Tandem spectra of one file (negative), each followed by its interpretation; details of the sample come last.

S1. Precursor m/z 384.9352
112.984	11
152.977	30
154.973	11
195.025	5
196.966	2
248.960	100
Likely inorganic or metal-containing ion. (p = 0.80). Eluted at 1955 s. Collision energy 21.5.

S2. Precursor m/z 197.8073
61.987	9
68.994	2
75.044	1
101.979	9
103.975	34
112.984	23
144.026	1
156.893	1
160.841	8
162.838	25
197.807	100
Likely inorganic or metal-containing ion. (p = 0.80). Eluted at 1958 s. Collision energy 21.5.

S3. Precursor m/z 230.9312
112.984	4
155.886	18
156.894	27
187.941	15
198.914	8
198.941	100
Likely inorganic or metal-containing ion. (p = 0.80). Eluted at 1957 s. Collision energy 21.5.

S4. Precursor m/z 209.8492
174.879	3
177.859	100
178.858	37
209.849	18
Likely inorganic or metal-containing ion. (p = 0.80). Eluted at 1955 s. Collision energy 21.5.

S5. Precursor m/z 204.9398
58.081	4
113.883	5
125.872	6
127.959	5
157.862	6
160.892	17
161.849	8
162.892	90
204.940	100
Likely inorganic or metal-containing ion. (p = 0.80). Eluted at 1957 s. Collision energy 21.5.

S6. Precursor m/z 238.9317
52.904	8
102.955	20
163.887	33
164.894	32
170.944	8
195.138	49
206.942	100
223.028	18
Likely inorganic or metal-containing ion. (p = 0.80). Eluted at 1956 s. Collision energy 21.5.

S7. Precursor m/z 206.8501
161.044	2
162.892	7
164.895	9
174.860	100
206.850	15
Likely inorganic or metal-containing ion. (p = 0.80). Eluted at 1953 s. Collision energy 21.5.

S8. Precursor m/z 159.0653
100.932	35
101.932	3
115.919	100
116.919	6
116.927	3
Likely inorganic or metal-containing ion. (p = 0.80) The spectrum may be mixed. Eluted at 1958 s. Collision energy 21.5.

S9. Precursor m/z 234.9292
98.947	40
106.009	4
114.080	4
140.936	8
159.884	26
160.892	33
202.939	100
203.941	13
Likely inorganic or metal-containing ion. (p = 0.80). Eluted at 1954 s. Collision energy 21.5.

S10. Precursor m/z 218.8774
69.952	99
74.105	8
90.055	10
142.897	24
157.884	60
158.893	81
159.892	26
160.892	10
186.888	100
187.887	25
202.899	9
Likely inorganic or metal-containing ion. (p = 0.80). Eluted at 1954 s. Collision energy 21.5.

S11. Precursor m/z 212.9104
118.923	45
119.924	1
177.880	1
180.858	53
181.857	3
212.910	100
Likely inorganic or metal-containing ion. (p = 0.80). Eluted at 1958 s. Collision energy 21.5.

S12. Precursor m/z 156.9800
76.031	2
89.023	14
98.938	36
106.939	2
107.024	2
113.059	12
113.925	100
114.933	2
Likely inorganic or metal-containing ion. (p = 0.80). Eluted at 1957 s. Collision energy 21.5.

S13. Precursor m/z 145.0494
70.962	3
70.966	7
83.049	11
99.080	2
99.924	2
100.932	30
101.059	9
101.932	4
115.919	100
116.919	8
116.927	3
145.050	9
Likely inorganic or metal-containing ion. (p = 0.80) The spectrum may be mixed. Eluted at 1955 s. Collision energy 21.5.

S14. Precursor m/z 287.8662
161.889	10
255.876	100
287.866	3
Likely inorganic or metal-containing ion. (p = 0.65). Eluted at 1958 s. Collision energy 21.5.

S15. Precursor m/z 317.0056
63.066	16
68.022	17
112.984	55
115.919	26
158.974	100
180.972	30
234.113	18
Likely inorganic or metal-containing ion. (p = 0.80). Eluted at 1955 s. Collision energy 21.5.

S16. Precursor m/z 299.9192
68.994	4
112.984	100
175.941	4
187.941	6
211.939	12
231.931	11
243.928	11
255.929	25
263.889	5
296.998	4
Likely inorganic or metal-containing ion. (p = 0.80) The spectrum may be mixed. Eluted at 1958 s. Collision energy 21.5.

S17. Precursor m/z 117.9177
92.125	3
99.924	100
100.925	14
Likely inorganic or metal-containing ion. This scan alone may not settle the call. (p = 0.78) The spectrum may be mixed. Eluted at 1958 s. Collision energy 21.5.

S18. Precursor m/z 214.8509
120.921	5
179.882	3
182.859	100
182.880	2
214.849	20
Likely inorganic or metal-containing ion. This scan alone may not settle the call. (p = 0.78) The spectrum may be mixed. Eluted at 1955 s. Collision energy 21.5.

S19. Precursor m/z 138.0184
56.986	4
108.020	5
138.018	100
Likely inorganic or metal-containing ion. This scan alone may not settle the call. (p = 0.78). Eluted at 1956 s. Collision energy 21.5.

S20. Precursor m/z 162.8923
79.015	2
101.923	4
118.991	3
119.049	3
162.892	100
Likely inorganic or metal-containing ion. This scan alone may not settle the call. (p = 0.78). Eluted at 1954 s. Collision energy 21.5.

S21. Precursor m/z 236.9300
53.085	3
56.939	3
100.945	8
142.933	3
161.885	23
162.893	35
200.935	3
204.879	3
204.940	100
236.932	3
Likely inorganic or metal-containing ion. (p = 0.80). Eluted at 1957 s. Collision energy 21.5.

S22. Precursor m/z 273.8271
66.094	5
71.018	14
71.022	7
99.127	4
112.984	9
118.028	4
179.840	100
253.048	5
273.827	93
Likely inorganic or metal-containing ion. (p = 0.80). Eluted at 1954 s. Collision energy 21.5.

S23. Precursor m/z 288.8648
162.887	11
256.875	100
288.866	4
Likely inorganic or metal-containing ion. This scan alone may not settle the call. (p = 0.78). Eluted at 1957 s. Collision energy 21.5.

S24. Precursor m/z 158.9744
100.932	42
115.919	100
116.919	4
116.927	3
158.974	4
Likely inorganic or metal-containing ion. (p = 0.80). Eluted at 1956 s. Collision energy 21.5.

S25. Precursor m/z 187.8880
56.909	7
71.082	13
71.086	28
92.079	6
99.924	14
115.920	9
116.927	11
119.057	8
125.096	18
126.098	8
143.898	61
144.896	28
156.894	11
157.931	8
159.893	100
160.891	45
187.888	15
Likely inorganic or metal-containing ion. (p = 0.80). Eluted at 1958 s. Collision energy 21.5.

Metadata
Species: Solanum lycopersicum
Mass spectrometer: Thermo Q Exactive Plus Orbitrap
Study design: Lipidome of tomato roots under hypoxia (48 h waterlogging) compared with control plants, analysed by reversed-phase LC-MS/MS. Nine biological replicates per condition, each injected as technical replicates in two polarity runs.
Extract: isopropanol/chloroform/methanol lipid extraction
Treatment: hypoxia (48 h waterlogging)
Strain: Moneymaker
Material: roots
Method: C30 reversed phase, negative mode
Title: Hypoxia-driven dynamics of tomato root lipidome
